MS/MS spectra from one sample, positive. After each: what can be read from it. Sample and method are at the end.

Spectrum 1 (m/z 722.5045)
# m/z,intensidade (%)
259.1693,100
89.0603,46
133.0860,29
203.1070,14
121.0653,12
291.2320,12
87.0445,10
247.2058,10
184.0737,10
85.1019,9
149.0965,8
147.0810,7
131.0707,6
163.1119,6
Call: [M+NH4]+ of C37H68O12; a weak lead is CCCCCCCCCc1ccc(OCCOCCOCCOCCOCCOCCOCCOCCOCCOCCOCCO)cc1 or something close to it. A better scan would help confirm this. Elutes at 10.6 min.
Peak assignments: 85.1019 C6H13+; 87.0445 C4H7O2+; 89.0603 C4H9O2+; 121.0653 C8H9O+; 131.0707 C6H11O3+; 133.0860 C6H13O3+; 147.0810 C10H11O+; 149.0965 C10H13O+; 163.1119 C11H15O+; 203.1070 C13H15O2+; 247.2058 C17H27O+; 259.1693 C17H23O2+; 291.2320 C19H31O2+
Possible structures for C37H68O12 [M+NH4]+ (probability): CCCCCCCCCc1ccc(OCCOCCOCCOCCOCCOCCOCCOCCOCCOCCOCCO)cc1 30%; CCCCCCC(C)(C)c1ccc(OCCOCCOCCOCCOCCOCCOCCOCCOCCOCCOCCO)cc1 9%; CCC(C)CCC(CC)c1ccc(OCCOCCOCCOCCOCCOCCOCCOCCOCCOCCOCCO)cc1 5%; not listed 56%

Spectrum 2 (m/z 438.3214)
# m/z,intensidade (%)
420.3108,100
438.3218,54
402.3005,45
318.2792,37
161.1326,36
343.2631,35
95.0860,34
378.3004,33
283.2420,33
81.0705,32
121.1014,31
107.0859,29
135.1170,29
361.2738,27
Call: The ion is C25H44NO5+. Elutes at 10.8 min.
Peak assignments: 81.0705 C6H9+; 95.0860 C7H11+; 107.0859 C8H11+; 121.1014 C9H13+; 135.1170 C10H15+; 161.1326 C12H17+; 402.3005 C25H40NO3+ loss of 2 H2O; 438.3218 precursor

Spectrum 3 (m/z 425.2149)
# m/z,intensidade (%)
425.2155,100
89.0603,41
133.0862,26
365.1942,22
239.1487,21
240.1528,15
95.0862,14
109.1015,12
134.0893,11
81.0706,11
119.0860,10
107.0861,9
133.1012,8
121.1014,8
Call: Ion C20H34NaO8+, likely [M+Na]+ of C20H34O8; structure open. A better scan would help confirm this. Elutes at 10.8 min.
Peak assignments: 81.0706 C6H9+; 89.0603 C4H9O2+; 95.0862 C7H11+; 107.0861 C8H11+; 109.1015 C8H13+; 119.0860 C9H11+; 121.1014 C9H13+; 133.0862 C6H13O3+; 133.1012 C10H13+; 365.1942 C18H30NaO6+ loss of C2H4O2; 425.2155 precursor

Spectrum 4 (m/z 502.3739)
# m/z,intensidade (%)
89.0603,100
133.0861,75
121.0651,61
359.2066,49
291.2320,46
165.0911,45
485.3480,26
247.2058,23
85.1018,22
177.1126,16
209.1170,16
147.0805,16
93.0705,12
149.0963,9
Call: [M+NH4]+ of C27H48O7; a weak lead is CCCCCCCCCc1ccc(OCCOCCOCCOCCOCCOCCO)cc1 or something close to it. Class: Benzene and substituted derivatives. Elutes at 10.7 min.
Peak assignments: 85.1018 C6H13+; 93.0705 C7H9+; 121.0651 C8H9O+; 147.0805 C10H11O+; 149.0963 C10H13O+; 165.0911 C10H13O2+; 247.2058 C17H27O+; 485.3480 C27H49O7+ loss of NH3
Possible structures for C27H48O7 [M+NH4]+ (probability): CCCCCCC(C)(C)c1ccc(OCCOCCOCCOCCOCCOCCO)cc1 21%; CCCCCCCCCc1ccc(OCCOCCOCCOCCOCCOCCO)cc1 14%; not listed 65%

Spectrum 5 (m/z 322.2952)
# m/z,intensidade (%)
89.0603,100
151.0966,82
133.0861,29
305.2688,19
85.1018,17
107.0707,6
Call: [M+NH4]+ of C17H36O4; a weak lead is 2-[2-(2-undecoxyethoxy)ethoxy]ethanol, CCCCCCCCCCCOCCOCCOCCO or something close to it. Elutes at 10.7 min.
Peak assignments: 85.1018 C6H13+; 107.0707 C4H11O3+; 151.0966 C6H15O4+; 305.2688 C17H37O4+ loss of NH3
Possible structures for C17H36O4 [M+NH4]+ (probability): 2-[2-(2-undecoxyethoxy)ethoxy]ethanol, CCCCCCCCCCCOCCOCCOCCO 69%; 2-[2-[2-(9-methyldecoxy)ethoxy]ethoxy]ethanol, CC(C)CCCCCCCCOCCOCCOCCO 7%; not listed 24%

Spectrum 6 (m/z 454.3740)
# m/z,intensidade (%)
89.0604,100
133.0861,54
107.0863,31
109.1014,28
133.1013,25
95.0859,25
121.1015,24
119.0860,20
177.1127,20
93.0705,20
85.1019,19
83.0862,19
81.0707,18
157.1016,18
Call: [M+NH4]+ of C23H48O7; a weak lead is CCCCCCCCCCCOCCOCCOCCOCCOCCOCCO or something close to it. Class: Organooxygen compounds. A better scan would help confirm this. Elutes at 10.6 min.
Peak assignments: 81.0707 C6H9+; 83.0862 C6H11+; 85.1019 C6H13+; 89.0604 C4H9O2+; 93.0705 C7H9+; 95.0859 C7H11+; 107.0863 C8H11+; 109.1014 C8H13+; 119.0860 C9H11+; 121.1015 C9H13+; 133.0861 C6H13O3+; 133.1013 C10H13+; 157.1016 C12H13+; 177.1127 C8H17O4+
Possible structures for C23H48O7 [M+NH4]+ (probability): CCCCCCCCCCCOCCOCCOCCOCCOCCOCCO 61%; not listed 39%

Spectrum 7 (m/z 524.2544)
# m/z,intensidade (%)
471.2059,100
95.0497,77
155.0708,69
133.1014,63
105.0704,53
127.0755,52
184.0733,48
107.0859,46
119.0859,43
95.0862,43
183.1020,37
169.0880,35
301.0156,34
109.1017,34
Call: Small ions: 155.0708 C8H11O3+, 133.1014 C10H13+, 127.0755 C7H11O2+, 119.0859 C9H11+, 109.1017 C8H13+, 107.0859 C8H11+, 105.0704 C8H9+, 95.0862 C7H11+, 95.0497 C6H7O+. Elutes at 10.8 min.

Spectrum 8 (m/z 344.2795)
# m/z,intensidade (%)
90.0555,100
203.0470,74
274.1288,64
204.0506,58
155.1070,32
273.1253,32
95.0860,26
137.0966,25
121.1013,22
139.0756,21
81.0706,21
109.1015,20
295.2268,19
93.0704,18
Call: Ion formula probably C19H38NO4+. Elutes at 10.8 min.
Peak assignments: 81.0706 C6H9+; 90.0555 C3H8NO2+; 93.0704 C7H9+; 95.0860 C7H11+; 109.1015 C8H13+; 121.1013 C9H13+; 137.0966 C9H13O+; 139.0756 C8H11O2+; 155.1070 C9H15O2+

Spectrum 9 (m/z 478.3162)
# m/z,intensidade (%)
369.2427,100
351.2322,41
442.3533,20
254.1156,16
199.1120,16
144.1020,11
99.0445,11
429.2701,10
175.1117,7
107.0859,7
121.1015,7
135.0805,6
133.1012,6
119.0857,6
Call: Ion C27H44NO6+, likely [M+NH4]+ of C27H40O6; structure open. Elutes at 10.7 min.
Peak assignments: 99.0445 C5H7O2+; 107.0859 C8H11+; 119.0857 C9H11+; 121.1015 C9H13+; 133.1012 C10H13+; 135.0805 C9H11O+; 175.1117 C12H15O+; 199.1120 C14H15O+; 254.1156 C13H18O5+•; 351.2322 C24H31O2+; 369.2427 C24H33O3+

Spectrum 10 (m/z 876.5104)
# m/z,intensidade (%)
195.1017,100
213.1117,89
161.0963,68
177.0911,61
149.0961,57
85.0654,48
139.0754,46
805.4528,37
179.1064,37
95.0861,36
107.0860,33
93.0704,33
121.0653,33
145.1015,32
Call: [M+NH4]+ of C47H70O14; a weak lead is CC1=CC(C)CC2(C)CCC(O2)C23CCC(C)(CC(O2)C2OC(C)(CC2=O)C2OC4(CCCC(O4)C(C)C(=O)OC4CC(C5(O)OCCC(C)C5O)OC4C=C1)CCC2O)O3 or something close to it. Elutes at 10.6 min.
Peak assignments: 85.0654 C5H9O+; 93.0704 C7H9+; 95.0861 C7H11+; 107.0860 C8H11+; 121.0653 C8H9O+; 139.0754 C8H11O2+; 145.1015 C11H13+; 149.0961 C10H13O+; 161.0963 C11H13O+; 177.0911 C11H13O2+; 179.1064 C11H15O2+; 195.1017 C11H15O3+; 805.4528 C47H65O11+ loss of H9NO3

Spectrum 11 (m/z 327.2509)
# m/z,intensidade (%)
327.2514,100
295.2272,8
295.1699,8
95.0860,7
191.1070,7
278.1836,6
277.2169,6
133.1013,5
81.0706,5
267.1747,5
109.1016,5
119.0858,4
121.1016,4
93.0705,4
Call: Ion formula probably C17H36NaO4+. This ion alone may not settle the call. Elutes at 10.7 min.

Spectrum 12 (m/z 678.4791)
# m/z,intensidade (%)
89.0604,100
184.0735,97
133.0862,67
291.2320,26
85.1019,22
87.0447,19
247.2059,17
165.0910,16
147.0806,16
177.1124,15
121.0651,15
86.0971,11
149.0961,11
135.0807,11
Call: Small ions: 147.0806 C10H11O+, 135.0807 C9H11O+, 133.0862 C6H13O3+, 121.0651 C8H9O+, 89.0604 C4H9O2+, 87.0447 C4H7O2+, 86.0971 C5H12N+, 85.1019 C6H13+. Elutes at 10.6 min.

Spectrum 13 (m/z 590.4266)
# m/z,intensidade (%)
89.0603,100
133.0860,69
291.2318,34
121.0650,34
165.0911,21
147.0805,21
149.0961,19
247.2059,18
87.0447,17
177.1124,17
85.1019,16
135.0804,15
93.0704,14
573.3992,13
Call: [M+NH4]+ of C31H56O9; a weak lead is CCCCCCCCCc1ccc(OCCOCCOCCOCCOCCOCCOCCOCCO)cc1 or something close to it. Class: Phenol ethers. Elutes at 10.7 min.
Peak assignments: 85.1019 C6H13+; 87.0447 C4H7O2+; 93.0704 C7H9+; 121.0650 C8H9O+; 135.0804 C9H11O+; 147.0805 C10H11O+; 149.0961 C10H13O+; 165.0911 C10H13O2+; 247.2059 C17H27O+
Possible structures for C31H56O9 [M+NH4]+ (probability): CCCCCCCCCc1ccc(OCCOCCOCCOCCOCCOCCOCCOCCO)cc1 30%; CCCCCCC(C)(C)c1ccc(OCCOCCOCCOCCOCCOCCOCCOCCO)cc1 20%; not listed 50%

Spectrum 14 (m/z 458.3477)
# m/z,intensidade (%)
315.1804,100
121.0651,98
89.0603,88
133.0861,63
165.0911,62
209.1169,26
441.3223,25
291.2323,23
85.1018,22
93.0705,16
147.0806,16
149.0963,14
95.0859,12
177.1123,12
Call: [M+NH4]+ of C25H44O6; a weak lead is CCCCCCCCCc1ccc(OCCOCCOCCOCCOCCO)cc1 or something close to it. Elutes at 10.7 min.
Peak assignments: 85.1018 C6H13+; 93.0705 C7H9+; 95.0859 C7H11+; 121.0651 C8H9O+; 147.0806 C10H11O+; 149.0963 C10H13O+; 165.0911 C10H13O2+; 315.1804 C16H27O6+; 441.3223 C25H45O6+ loss of NH3
Possible structures for C25H44O6 [M+NH4]+ (probability): CCCCCCC(C)(C)c1ccc(OCCOCCOCCOCCOCCO)cc1 28%; CCCCCCCCCc1ccc(OCCOCCOCCOCCOCCO)cc1 14%; not listed 58%

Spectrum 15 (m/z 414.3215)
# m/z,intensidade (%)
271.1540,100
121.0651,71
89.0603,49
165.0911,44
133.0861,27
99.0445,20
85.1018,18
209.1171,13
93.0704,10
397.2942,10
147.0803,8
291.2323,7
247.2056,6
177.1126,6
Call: Ion C23H44NO5+, likely [M+NH4]+ of C23H40O5; structure open. Elutes at 10.7 min.
Peak assignments: 85.1018 C6H13+; 93.0704 C7H9+; 99.0445 C5H7O2+; 121.0651 C8H9O+; 147.0803 C10H11O+; 165.0911 C10H13O2+; 209.1171 C12H17O3+; 271.1540 C14H23O5+
Possible structures for C23H40O5 [M+NH4]+ (probability): CCCCCCC(C)(C)c1ccc(OCCOCCOCCOCCO)cc1 30%; not listed 70%

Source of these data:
Source given for the study: environmental samples
Acquired on: Q Exactive
Preparation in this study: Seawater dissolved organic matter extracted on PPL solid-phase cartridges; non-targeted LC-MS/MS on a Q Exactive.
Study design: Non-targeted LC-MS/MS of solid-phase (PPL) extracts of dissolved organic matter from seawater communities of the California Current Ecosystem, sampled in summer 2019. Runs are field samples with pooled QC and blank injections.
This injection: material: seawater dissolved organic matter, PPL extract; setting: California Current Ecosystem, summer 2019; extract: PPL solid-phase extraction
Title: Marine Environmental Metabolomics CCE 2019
